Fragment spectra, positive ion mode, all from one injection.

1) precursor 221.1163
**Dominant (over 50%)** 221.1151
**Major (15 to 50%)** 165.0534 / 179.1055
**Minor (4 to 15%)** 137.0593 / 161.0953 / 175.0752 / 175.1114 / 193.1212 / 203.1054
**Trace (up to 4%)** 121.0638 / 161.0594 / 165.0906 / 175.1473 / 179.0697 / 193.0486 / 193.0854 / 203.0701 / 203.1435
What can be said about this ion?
C13H17O3+; most likely C13H16O3 as [M+H]+. No structure assigned. Retention 0.0 min.
Peak assignments: m/z 121.0638 C8H9O+ | m/z 137.0593 C8H9O2+ (loss of C5H8O) | m/z 161.0594 C10H9O2+ (loss of C3H8O) | m/z 161.0953 C11H13O+ (loss of C2H4O2) | m/z 165.0534 C9H9O3+ (loss of C4H8) | m/z 165.0906 C10H13O2+ (loss of C3H4O) | m/z 179.0697 C10H11O3+ (loss of C3H6) | m/z 179.1055 C11H15O2+ (loss of C2H2O) | m/z 193.0854 C11H13O3+ (loss of C2H4) | m/z 193.1212 C12H17O2+ (loss of CO) | m/z 203.1054 C13H15O2+ (loss of H2O) | m/z 221.1151 C13H17O3+ precursor

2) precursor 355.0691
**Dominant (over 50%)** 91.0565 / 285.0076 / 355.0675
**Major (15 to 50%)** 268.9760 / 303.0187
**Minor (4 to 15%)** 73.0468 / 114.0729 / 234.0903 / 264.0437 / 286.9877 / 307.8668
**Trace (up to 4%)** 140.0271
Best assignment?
Likely siloxane background ion. Retention 0.1 min.

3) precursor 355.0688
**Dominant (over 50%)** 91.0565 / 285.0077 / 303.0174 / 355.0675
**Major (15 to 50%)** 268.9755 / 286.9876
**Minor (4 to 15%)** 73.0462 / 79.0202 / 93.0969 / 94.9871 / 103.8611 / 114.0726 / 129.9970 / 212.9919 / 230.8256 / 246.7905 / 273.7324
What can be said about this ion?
Likely siloxane background ion. A better scan would help confirm this. Retention 0.1 min.

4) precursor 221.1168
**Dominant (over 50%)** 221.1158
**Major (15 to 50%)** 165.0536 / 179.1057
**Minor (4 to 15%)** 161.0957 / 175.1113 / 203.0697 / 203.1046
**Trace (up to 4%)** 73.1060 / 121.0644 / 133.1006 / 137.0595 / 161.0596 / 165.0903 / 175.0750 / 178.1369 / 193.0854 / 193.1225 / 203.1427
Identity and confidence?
C13H17O3+; most likely C13H16O3 as [M+H]+. No structure assigned. A better scan would help confirm this. Retention 0.2 min.
Peak assignments: m/z 121.0644 C8H9O+ | m/z 133.1006 C10H13+ (loss of C3H4O3) | m/z 137.0595 C8H9O2+ (loss of C5H8O) | m/z 161.0957 C11H13O+ (loss of C2H4O2) | m/z 165.0536 C9H9O3+ (loss of C4H8) | m/z 165.0903 C10H13O2+ (loss of C3H4O) | m/z 175.0750 C11H11O2+ (loss of C2H6O) | m/z 175.1113 C12H15O+ (loss of CH2O2) | m/z 179.1057 C11H15O2+ (loss of C2H2O) | m/z 193.0854 C11H13O3+ (loss of C2H4) | m/z 203.1046 C13H15O2+ (loss of H2O) | m/z 221.1158 C13H17O3+ precursor

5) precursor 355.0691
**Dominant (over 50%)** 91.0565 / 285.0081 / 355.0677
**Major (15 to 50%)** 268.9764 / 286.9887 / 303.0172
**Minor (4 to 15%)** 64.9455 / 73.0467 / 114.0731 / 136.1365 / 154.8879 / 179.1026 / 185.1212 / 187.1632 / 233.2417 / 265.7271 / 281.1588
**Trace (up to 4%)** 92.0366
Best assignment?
Likely siloxane background ion. Retention 0.3 min.

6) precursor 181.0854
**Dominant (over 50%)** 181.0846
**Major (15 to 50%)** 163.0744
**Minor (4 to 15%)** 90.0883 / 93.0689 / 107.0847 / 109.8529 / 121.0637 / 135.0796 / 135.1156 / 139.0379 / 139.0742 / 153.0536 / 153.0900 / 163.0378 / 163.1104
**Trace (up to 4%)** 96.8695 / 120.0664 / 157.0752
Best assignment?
C10H13O3+; most likely C10H12O3 as [M+H]+. No structure assigned. Retention 0.4 min.
Peak assignments: m/z 93.0689 C7H9+ (loss of C3H4O3) | m/z 107.0847 C8H11+ (loss of C2H2O3) | m/z 121.0637 C8H9O+ (loss of C2H4O2) | m/z 135.0796 C9H11O+ (loss of CH2O2) | m/z 139.0379 C7H7O3+ (loss of C3H6) | m/z 139.0742 C8H11O2+ (loss of C2H2O) | m/z 153.0536 C8H9O3+ (loss of C2H4) | m/z 153.0900 C9H13O2+ (loss of CO) | m/z 163.0744 C10H11O2+ (loss of H2O) | m/z 181.0846 C10H13O3+ precursor

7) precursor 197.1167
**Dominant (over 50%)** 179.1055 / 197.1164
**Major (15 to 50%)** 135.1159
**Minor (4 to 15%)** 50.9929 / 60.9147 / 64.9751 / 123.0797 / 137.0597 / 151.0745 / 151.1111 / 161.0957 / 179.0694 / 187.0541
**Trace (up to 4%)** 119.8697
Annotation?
[M+H]+ of C11H16O3; probably Loliolide, CC1(C)CC(O)CC2(C)OC(=O)C=C12 or a near isomer. Retention 0.5 min.
Peak assignments: m/z 123.0797 C8H11O+ (loss of C3H6O2) | m/z 135.1159 C10H15+ (loss of CH2O3) | m/z 151.0745 C9H11O2+ (loss of C2H6O) | m/z 151.1111 C10H15O+ (loss of CH2O2) | m/z 161.0957 C11H13O+ (loss of 2 H2O) | m/z 179.1055 C11H15O2+ (loss of H2O) | m/z 197.1164 C11H17O3+ precursor
Ranked candidates for C11H16O3 [M+H]+: Loliolide, CC1(C)CC(O)CC2(C)OC(=O)C=C12, p=0.44 | none of these, p=0.56

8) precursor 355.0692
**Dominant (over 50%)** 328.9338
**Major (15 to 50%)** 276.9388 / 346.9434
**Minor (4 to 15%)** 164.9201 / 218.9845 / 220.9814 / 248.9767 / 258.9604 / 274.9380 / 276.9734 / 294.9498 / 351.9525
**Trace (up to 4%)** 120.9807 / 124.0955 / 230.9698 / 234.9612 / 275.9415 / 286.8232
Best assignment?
Likely inorganic or metal-containing ion. Retention 0.6 min.

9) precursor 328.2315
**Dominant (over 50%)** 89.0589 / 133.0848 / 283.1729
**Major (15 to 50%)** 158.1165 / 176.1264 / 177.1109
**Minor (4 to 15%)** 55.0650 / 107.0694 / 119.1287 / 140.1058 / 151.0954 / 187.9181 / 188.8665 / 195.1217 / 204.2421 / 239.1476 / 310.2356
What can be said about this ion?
Tentative composition C14H34NO7+. Retention 0.8 min.
Peak assignments: m/z 89.0589 C4H9O2+ | m/z 107.0694 C4H11O3+ | m/z 151.0954 C6H15O4+ | m/z 158.1165 C8H16NO2+ | m/z 176.1264 C8H18NO3+ | m/z 177.1109 C8H17O4+ | m/z 195.1217 C8H19O5+ | m/z 239.1476 C10H23O6+ (loss of C4H11NO) | m/z 283.1729 C12H27O7+ (loss of C2H7N)

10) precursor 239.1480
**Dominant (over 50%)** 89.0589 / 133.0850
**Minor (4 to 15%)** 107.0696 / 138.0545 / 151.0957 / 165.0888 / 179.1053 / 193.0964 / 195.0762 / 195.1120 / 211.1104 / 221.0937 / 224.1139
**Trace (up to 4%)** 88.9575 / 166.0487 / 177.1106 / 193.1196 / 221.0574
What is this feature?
C10H23O6+; most likely C10H22O6 as [M+H]+. No structure assigned. A better scan would help confirm this. Retention 0.8 min.
Peak assignments: m/z 89.0589 C4H9O2+ | m/z 107.0696 C4H11O3+ | m/z 151.0957 C6H15O4+ (loss of C4H8O2)
Ranked candidates for C10H22O6 [M+H]+: pentaethylene glycol, OCCOCCOCCOCCOCCO, p=0.39 | none of these, p=0.61

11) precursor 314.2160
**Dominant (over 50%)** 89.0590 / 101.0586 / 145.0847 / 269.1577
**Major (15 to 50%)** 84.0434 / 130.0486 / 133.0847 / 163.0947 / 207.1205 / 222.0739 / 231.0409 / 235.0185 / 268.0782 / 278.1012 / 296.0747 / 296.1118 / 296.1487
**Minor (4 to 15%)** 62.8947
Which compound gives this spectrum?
Tentative composition C13H32NO7+. Retention 0.9 min.
Peak assignments: m/z 89.0590 C4H9O2+ | m/z 101.0586 C5H9O2+ | m/z 145.0847 C7H13O3+ | m/z 163.0947 C7H15O4+ | m/z 269.1577 C11H25O7+ (loss of C2H7N)

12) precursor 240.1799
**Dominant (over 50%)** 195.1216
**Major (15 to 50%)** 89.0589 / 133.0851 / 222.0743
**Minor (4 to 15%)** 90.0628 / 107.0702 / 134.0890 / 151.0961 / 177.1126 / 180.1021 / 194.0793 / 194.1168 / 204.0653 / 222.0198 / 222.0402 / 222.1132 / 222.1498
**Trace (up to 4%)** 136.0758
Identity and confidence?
[M+NH4]+ of C10H22O5, probably 3,6,9,12-Tetraoxatetradecan-1-ol, CCOCCOCCOCCOCCO. Class: Organooxygen compounds. A better scan would help confirm this. Retention 1.0 min.
Peak assignments: m/z 89.0589 C4H9O2+ | m/z 107.0702 C4H11O3+ from *OCCOCCO | m/z 151.0961 C6H15O4+ from *OCCOCCOCCO | m/z 195.1216 C8H19O5+ (loss of C2H7N)
Ranked candidates for C10H22O5 [M+NH4]+: 3,6,9,12-Tetraoxatetradecan-1-ol, CCOCCOCCOCCOCCO, p=0.72 | none of these, p=0.28

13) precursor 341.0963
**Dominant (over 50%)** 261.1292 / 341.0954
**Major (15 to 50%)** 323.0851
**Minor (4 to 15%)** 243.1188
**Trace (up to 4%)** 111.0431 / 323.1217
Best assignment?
Tentative composition C10H23NaO9P+. Retention 1.1 min.
Peak assignments: m/z 243.1188 C10H20NaO5+ (loss of H3PO4) | m/z 261.1292 C10H22NaO6+ (loss of HPO3) | m/z 323.0851 C10H21NaO8P+ (loss of H2O) | m/z 341.0954 C10H23NaO9P+ precursor
Ranked candidates for C10H23O9P [M+Na]+: O=P(O)(O)OCCOCCOCCOCCOCCO (in silico), p=0.10 | none of these, p=0.90

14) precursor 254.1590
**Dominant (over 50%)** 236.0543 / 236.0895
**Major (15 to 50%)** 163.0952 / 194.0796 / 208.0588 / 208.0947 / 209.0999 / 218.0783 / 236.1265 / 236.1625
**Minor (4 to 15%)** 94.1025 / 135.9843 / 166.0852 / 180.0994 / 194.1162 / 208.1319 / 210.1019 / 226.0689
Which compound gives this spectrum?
Losses from the precursor: C2H7N to 209.0999, C3H9NO2 to 163.0952. By mass alone: 163.0952 C7H15O4+. Retention 1.2 min.

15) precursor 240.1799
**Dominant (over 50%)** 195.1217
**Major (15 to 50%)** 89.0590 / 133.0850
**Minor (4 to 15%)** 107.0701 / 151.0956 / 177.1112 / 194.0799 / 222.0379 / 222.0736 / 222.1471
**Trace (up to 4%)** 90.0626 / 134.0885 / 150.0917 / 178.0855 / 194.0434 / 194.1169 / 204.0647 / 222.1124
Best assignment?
C10H26NO5+; most likely C10H22O5 as [M+NH4]+. No structure assigned. A better scan would help confirm this. Retention 1.2 min.
Peak assignments: m/z 89.0590 C4H9O2+ | m/z 107.0701 C4H11O3+ | m/z 151.0956 C6H15O4+ (loss of C4H11NO) | m/z 177.1112 C8H17O4+ (loss of C2H9NO) | m/z 195.1217 C8H19O5+ (loss of C2H7N)
Ranked candidates for C10H22O5 [M+NH4]+: 3,6,9,12-Tetraoxatetradecan-1-ol, CCOCCOCCOCCOCCO, p=0.35 | none of these, p=0.65

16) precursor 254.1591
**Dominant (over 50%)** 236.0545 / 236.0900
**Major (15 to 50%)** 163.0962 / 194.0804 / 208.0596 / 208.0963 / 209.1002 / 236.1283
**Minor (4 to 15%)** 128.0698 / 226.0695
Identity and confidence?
Tentative composition C11H20N5O2+. A better scan would help confirm this. Retention 1.2 min.

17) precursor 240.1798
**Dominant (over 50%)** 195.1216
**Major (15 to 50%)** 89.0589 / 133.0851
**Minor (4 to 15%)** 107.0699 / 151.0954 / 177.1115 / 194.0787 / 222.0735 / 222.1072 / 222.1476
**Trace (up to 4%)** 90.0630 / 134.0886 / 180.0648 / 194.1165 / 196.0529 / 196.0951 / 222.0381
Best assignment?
C10H26NO5+; most likely C10H22O5 as [M+NH4]+. No structure assigned. Class: Organooxygen compounds. A better scan would help confirm this. Retention 1.2 min.
Peak assignments: m/z 89.0589 C4H9O2+ | m/z 107.0699 C4H11O3+ | m/z 151.0954 C6H15O4+ (loss of C4H11NO) | m/z 177.1115 C8H17O4+ (loss of C2H9NO) | m/z 195.1216 C8H19O5+ (loss of C2H7N)
Ranked candidates for C10H22O5 [M+NH4]+: 3,6,9,12-Tetraoxatetradecan-1-ol, CCOCCOCCOCCOCCO, p=0.35 | none of these, p=0.65

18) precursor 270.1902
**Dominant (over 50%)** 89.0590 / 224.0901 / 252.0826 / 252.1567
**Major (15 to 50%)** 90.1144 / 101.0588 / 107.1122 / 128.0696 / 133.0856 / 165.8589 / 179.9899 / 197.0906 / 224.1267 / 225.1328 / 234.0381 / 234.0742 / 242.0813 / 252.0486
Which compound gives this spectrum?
Losses from the precursor: C2H7N to 225.1328. Retention 1.3 min.

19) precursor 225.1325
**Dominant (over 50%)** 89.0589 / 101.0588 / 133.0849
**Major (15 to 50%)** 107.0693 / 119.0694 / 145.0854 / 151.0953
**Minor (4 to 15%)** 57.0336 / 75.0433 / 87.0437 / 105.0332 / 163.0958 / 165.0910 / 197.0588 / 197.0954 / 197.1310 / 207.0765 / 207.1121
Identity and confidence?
Formula candidates: C9H21O6+ (61% of fragment height). Top candidate: [M+H]+ of C9H20O6. Under C9H21O6+: fragments: 163.0958 C7H15O4+, 151.0953 C6H15O4+, 145.0854 C7H13O3+, 119.0694 C5H11O3+, 107.0693 C4H11O3+, 105.0332 C7H5O+, 101.0588 C5H9O2+, 89.0589 C4H9O2+, 87.0437 C4H7O2+, 75.0433 C3H7O2+, 57.0336 C3H5O+. Retention 1.3 min.

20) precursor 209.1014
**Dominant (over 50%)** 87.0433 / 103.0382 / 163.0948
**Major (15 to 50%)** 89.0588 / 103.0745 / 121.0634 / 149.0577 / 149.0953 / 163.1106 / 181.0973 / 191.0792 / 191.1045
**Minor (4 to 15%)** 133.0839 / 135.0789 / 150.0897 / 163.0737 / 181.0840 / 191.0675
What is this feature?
Losses from the precursor: CH2O2 to 163.0948. Formula candidates: C8H17O6+ (41% of fragment height). Top candidate: [M+H]+ of C8H16O6. Under C8H17O6+: main product ions: 163.0948 C7H15O4+, 103.0745 C5H11O2+, 103.0382 C4H7O3+, 89.0588 C4H9O2+, 87.0433 C4H7O2+. Retention 1.4 min.

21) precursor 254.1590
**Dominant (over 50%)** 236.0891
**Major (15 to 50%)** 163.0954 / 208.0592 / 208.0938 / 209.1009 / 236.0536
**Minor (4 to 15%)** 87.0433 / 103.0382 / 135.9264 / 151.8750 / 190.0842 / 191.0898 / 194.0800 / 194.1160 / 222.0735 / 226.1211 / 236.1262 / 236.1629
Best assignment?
Ion formula C10H24NO6+; adduct and structure open. A better scan would help confirm this. Retention 1.4 min.

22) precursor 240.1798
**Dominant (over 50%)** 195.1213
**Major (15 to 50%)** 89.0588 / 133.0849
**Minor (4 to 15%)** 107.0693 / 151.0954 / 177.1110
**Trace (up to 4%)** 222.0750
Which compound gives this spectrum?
[M+NH4]+ of C10H22O5, probably 3,6,9,12-Tetraoxatetradecan-1-ol, CCOCCOCCOCCOCCO. Retention 1.4 min.
Peak assignments: m/z 89.0588 C4H9O2+ | m/z 107.0693 C4H11O3+ from *OCCOCCO | m/z 151.0954 C6H15O4+ from *OCCOCCOCCO | m/z 177.1110 C8H17O4+ (loss of C2H9NO) | m/z 195.1213 C8H19O5+ (loss of C2H7N)
Ranked candidates for C10H22O5 [M+NH4]+: 3,6,9,12-Tetraoxatetradecan-1-ol, CCOCCOCCOCCOCCO, p=0.73 | none of these, p=0.27

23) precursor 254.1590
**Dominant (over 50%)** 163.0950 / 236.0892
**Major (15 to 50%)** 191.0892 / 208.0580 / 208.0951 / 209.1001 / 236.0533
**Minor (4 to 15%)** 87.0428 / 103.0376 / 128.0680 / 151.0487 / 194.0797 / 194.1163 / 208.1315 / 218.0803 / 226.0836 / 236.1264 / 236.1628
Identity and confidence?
Ion formula C10H24NO6+; adduct and structure open. A better scan would help confirm this. Retention 1.4 min.

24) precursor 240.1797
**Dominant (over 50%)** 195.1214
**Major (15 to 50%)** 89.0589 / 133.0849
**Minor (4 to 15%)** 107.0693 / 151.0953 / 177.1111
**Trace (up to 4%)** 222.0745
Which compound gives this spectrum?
[M+NH4]+ of C10H22O5, probably 3,6,9,12-Tetraoxatetradecan-1-ol, CCOCCOCCOCCOCCO. Retention 1.5 min.
Peak assignments: m/z 89.0589 C4H9O2+ | m/z 107.0693 C4H11O3+ from *OCCOCCO | m/z 151.0953 C6H15O4+ from *OCCOCCOCCO | m/z 177.1111 C8H17O4+ (loss of C2H9NO) | m/z 195.1214 C8H19O5+ (loss of C2H7N)
Ranked candidates for C10H22O5 [M+NH4]+: 3,6,9,12-Tetraoxatetradecan-1-ol, CCOCCOCCOCCOCCO, p=0.73 | none of these, p=0.27

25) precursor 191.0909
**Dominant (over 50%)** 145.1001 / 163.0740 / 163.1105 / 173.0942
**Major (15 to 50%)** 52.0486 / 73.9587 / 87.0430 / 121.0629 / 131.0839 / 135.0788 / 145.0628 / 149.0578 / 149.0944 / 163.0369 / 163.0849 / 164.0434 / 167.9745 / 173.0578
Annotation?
Ion formula C8H15O5+; adduct and structure open. Another ion of the same compound would help confirm this. Retention 1.5 min.

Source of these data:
Source given for the study: environmental samples
MS platform: LTQ Orbitrap Elite
Material: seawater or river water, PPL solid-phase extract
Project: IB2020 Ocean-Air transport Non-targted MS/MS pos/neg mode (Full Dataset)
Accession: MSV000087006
